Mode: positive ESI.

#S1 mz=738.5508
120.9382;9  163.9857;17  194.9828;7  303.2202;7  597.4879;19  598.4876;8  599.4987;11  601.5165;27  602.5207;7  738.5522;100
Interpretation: Likely the lipid HexCer 34:1;O3 (C40H77NO9, [M+Na]+). Another ion of the same compound would help confirm this. Confidence 0.76. RT 433 s.
Assigned peaks: 303.2202 C19H29NO2+•; 599.4987 C37H68NaO4+; 738.5522 C40H77NNaO9+ (precursor)

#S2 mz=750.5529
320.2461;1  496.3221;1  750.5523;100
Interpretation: A weak lead: HexCer 35:2;O3, C41H77NO9, [M+Na]+. A better scan would help confirm this. Confidence 0.63. RT 428 s.
Assigned peaks: 496.3221 C25H47NNaO7+; 750.5523 C41H77NNaO9+ (precursor)

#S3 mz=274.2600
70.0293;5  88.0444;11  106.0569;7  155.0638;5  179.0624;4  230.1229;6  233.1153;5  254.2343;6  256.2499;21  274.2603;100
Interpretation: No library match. No formula scored well. Neutral losses: H2O to 256.2499. Small ions: 70.0293 C3H4NO+. RT 461 s.

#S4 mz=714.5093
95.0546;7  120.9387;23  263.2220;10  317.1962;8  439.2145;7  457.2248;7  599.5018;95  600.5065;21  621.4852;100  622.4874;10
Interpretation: Ion formula probably C39H73NO8P+. Likely class: Glycerophospholipids. Another ion of the same compound would help confirm this. Confidence 0.81. RT 518 s.
Assigned peaks: 263.2220 C14H31O4+; 621.4852 C34H70O7P+ (C5H3NO lost)

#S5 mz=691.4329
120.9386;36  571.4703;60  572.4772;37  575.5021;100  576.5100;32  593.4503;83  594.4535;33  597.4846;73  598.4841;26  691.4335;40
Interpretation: Ion formula C37H65NaO8P+; adduct and structure open. Some main peaks are unassigned, so the spectrum may be mixed. RT 480 s.

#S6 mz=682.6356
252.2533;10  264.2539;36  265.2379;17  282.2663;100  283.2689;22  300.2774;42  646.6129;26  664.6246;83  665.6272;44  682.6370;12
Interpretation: Ion formula probably C42H84NO5+. Some main peaks are unassigned, so the spectrum may be mixed. RT 434 s.

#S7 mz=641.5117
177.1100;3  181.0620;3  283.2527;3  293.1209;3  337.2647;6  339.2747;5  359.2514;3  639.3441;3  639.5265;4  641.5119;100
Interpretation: Ion formula probably C39H70NaO5+. A better scan would help confirm this. RT 534 s.

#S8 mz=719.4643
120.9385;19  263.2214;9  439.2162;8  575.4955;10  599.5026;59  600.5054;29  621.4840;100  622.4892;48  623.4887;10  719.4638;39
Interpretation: A weak lead: PA 36:4, C39H69O8P, [M+Na]+. Confidence 0.51. RT 547 s.
Assigned peaks: 263.2214 C14H31O4+; 599.5026 C37H68NaO4+; 621.4840 C39H66NaO4+ (H3PO4 lost); 719.4638 C39H69NaO8P+ (precursor)

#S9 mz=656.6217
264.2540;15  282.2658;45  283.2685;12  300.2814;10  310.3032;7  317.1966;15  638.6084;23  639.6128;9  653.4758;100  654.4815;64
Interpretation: Ion formula probably C40H82NO5+. Some main peaks are unassigned, so the spectrum may be mixed. RT 443 s.

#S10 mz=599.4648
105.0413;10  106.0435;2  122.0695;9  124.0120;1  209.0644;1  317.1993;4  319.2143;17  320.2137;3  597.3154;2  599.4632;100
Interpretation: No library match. Tentative formulas, best first: C33H63N2O7+ 0.23. RT 430 s.

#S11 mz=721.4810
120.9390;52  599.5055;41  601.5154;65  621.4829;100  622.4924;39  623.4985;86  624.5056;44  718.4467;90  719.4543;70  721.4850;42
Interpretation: Ion formula probably C39H71NaO8P+. RT 468 s.

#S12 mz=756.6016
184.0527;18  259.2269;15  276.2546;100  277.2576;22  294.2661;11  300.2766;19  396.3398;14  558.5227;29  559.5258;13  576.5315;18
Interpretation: Likely the lipid HexCer 37:2;O3 (C43H81NO9, [M+H]+). A better scan would help confirm this. Confidence 0.77. RT 454 s.
Assigned peaks: 184.0527 C12H8O2+•; 259.2269 C15H31O3+; 276.2546 C15H34NO3+; 396.3398 C28H44O+•; 558.5227 C37H68NO2+

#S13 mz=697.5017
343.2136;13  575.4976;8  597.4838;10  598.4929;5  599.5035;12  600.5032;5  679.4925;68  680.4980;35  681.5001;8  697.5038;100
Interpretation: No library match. No formula scored well. RT 436 s.

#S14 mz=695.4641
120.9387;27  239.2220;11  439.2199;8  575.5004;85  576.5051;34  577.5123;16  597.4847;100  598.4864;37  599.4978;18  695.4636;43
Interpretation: Likely the lipid PA 34:2 (C37H69O8P, [M+Na]+). Confidence 0.89. RT 456 s.
Assigned peaks: 439.2199 C21H37NaO6P+; 575.5004 C35H68NaO4+; 597.4847 C37H66NaO4+ (H3PO4 lost); 599.4978 C37H68NaO4+ (HO4P lost); 695.4636 C37H69NaO8P+ (precursor)

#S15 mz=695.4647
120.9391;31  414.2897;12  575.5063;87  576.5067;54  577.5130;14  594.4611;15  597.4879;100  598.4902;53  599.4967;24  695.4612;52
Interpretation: Likely the lipid PA 34:2 (C37H69O8P, [M+Na]+). Confidence 0.87. RT 489 s.
Assigned peaks: 597.4879 C37H66NaO4+ (H3PO4 lost); 598.4902 C37H67NaO4+•; 695.4612 C37H69NaO8P+ (precursor)

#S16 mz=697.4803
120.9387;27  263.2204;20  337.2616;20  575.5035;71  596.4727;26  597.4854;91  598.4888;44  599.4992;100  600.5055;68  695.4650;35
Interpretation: Ion formula C39H70O8P+; adduct and structure open. RT 518 s.

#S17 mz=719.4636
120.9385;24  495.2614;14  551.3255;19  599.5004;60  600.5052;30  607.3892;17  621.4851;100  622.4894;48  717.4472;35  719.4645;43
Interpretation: Ion formula probably C39H69NaO8P+. RT 508 s.

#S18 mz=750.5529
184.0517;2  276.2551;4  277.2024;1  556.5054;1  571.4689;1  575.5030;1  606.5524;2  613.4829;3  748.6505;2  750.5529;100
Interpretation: Ion formula probably C41H77NNaO9+. A better scan would help confirm this. Confidence 0.78. RT 431 s.
Assigned peaks: 184.0517 C12H8O2+•; 277.2024 C14H29O5+; 556.5054 C35H67NNaO2+; 571.4689 C35H64NaO4+; 750.5529 C41H77NNaO9+ (precursor)

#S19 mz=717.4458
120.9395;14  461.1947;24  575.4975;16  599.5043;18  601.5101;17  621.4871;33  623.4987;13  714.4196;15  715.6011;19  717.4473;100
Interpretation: Ion formula probably C39H67NaO8P+. A better scan would help confirm this. RT 487 s.

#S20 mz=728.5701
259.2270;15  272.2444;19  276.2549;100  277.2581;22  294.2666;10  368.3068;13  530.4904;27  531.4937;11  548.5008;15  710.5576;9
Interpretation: Ion formula probably C41H78NO9+. A better scan would help confirm this. RT 426 s.

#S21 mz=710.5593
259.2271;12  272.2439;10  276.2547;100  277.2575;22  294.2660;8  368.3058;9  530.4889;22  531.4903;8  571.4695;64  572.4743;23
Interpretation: Likely the lipid HexCer 35:3;O2 (C41H75NO8, [M+H]+). A better scan would help confirm this. Confidence 0.74. RT 426 s.
Assigned peaks: 259.2271 C15H31O3+; 276.2547 C15H34NO3+

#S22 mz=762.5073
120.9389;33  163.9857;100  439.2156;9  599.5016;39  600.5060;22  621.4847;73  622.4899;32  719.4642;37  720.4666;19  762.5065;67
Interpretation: Ion formula C41H74NNaO8P+; adduct and structure open. Likely class: Glycerophospholipids. Another ion of the same compound would help confirm this. Confidence 0.97. RT 544 s.
Assigned peaks: 621.4847 C39H66NaO4+; 719.4642 C39H69NaO8P+ (C2H5N lost); 720.4666 C39H70NaO8P+•; 762.5065 C41H74NNaO8P+ (precursor)

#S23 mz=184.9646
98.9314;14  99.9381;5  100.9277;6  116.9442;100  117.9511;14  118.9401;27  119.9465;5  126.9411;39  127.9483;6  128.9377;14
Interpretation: Reads as inorganic or metal-containing ion. Confidence 0.80. RT 563 s.

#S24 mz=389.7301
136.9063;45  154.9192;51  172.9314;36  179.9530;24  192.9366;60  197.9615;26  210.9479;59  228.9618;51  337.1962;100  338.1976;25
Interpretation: Reads as inorganic or metal-containing ion. Confidence 0.80. RT 566 s.

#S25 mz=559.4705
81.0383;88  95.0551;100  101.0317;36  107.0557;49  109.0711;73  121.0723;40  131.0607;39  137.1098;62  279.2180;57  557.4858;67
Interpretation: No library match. No formula scored well. Small ions: 131.0607 C8H7N2+. RT 433 s.

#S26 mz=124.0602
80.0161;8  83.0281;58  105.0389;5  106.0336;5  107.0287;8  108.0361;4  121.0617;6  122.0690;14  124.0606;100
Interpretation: Ion formula probably C2H7N5Na+. A better scan would help confirm this. RT 556 s.

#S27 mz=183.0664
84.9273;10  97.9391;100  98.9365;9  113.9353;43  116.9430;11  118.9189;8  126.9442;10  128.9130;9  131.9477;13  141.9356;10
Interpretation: Reads as inorganic or metal-containing ion. Confidence 0.80. RT 591 s.

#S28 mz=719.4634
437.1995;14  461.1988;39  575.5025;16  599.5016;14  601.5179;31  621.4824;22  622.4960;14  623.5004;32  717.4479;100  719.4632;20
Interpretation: Ion formula probably C39H69NaO8P+. RT 471 s.

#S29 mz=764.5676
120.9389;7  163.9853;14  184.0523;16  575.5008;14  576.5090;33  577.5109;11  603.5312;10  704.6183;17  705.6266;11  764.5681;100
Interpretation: A weak lead: HexCer 36:2;O3, C42H79NO9, [M+Na]+. Another ion of the same compound would help confirm this. Confidence 0.64. RT 441 s.
Assigned peaks: 184.0523 C12H8O2+•; 603.5312 C37H72NaO4+; 764.5681 C42H79NNaO9+ (precursor)

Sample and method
Organism: Chlorophyllum brunneum
Acquired on: impact HD
Sample: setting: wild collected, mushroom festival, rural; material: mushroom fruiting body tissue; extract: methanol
Study: Mount Pisgah Mushrooms 2019 Samples
MassIVE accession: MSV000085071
